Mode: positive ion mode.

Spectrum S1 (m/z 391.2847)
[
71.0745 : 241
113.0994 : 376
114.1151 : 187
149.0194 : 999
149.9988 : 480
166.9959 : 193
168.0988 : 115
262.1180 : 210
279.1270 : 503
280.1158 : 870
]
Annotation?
Tentative composition C24H39O4+. Much of the strong signal is not assigned to this ion. Retention time: 677 s.

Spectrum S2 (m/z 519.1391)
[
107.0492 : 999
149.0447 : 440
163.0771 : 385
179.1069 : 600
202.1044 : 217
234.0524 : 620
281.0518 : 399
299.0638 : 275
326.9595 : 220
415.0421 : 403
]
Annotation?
Small ions: 149.0447 C5H9O5+, 107.0492 C7H7O+. Formula: undetermined. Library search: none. Retention time: 664 s.

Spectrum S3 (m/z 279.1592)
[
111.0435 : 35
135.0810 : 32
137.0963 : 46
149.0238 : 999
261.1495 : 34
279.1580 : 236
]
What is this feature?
Tentatively Dibutyl phthalate, CCCCOC(=O)c1ccccc1C(=O)OCCCC or a related isomer (C16H22O4, [M+H]+). Estimated probability 0.50. Retention time: 663 s.
Possible structures for C16H22O4 [M+H]+ (probability): Dibutyl phthalate, CCCCOC(=O)c1ccccc1C(=O)OCCCC (0.50); Diisobutyl phthalate, CC(C)COC(=O)c1ccccc1C(=O)OCC(C)C (0.07); MEHP, CCCCC(CC)COC(=O)c1ccccc1C(=O)O (0.05); other (0.38)

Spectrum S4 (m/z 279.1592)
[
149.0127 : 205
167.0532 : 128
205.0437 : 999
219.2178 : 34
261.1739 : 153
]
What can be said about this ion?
The ion is C16H23O4+. A better scan would help confirm this. Much of the strong signal is not assigned to this ion. Retention time: 664 s.

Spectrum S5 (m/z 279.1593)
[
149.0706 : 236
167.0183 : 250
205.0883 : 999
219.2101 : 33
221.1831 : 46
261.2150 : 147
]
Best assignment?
The ion is C16H23O4+. A better scan would help confirm this. Much of the strong signal is not assigned to this ion. Retention time: 679 s.

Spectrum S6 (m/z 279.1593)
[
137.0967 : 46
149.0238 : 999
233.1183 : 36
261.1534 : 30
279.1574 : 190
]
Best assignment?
Tentatively Dibutyl phthalate, CCCCOC(=O)c1ccccc1C(=O)OCCCC or a related isomer (C16H22O4, [M+H]+). Estimated probability 0.51. Retention time: 679 s.
Possible structures for C16H22O4 [M+H]+ (probability): Dibutyl phthalate, CCCCOC(=O)c1ccccc1C(=O)OCCCC (0.51); Diisobutyl phthalate, CC(C)COC(=O)c1ccccc1C(=O)OCC(C)C (0.07); MEHP, CCCCC(CC)COC(=O)c1ccccc1C(=O)O (0.05); other (0.37)

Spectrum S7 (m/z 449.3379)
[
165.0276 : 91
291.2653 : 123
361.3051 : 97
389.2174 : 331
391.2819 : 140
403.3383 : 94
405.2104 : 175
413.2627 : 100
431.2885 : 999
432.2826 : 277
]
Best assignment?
Tentative composition C26H45N2O4+. A better scan would help confirm this. Retention time: 670 s.

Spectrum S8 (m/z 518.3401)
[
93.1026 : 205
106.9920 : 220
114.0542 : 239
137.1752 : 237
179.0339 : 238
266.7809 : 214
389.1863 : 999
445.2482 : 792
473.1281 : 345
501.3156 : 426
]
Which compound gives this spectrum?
Tentative composition C30H49NO4P+. Another ion of the same compound would help confirm this. Retention time: 679 s.

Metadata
Mass spectrometer: LTQ Velos ETD
Method: LC-MS/MS lipidomics, positive mode
Run type: pooled QC
Title: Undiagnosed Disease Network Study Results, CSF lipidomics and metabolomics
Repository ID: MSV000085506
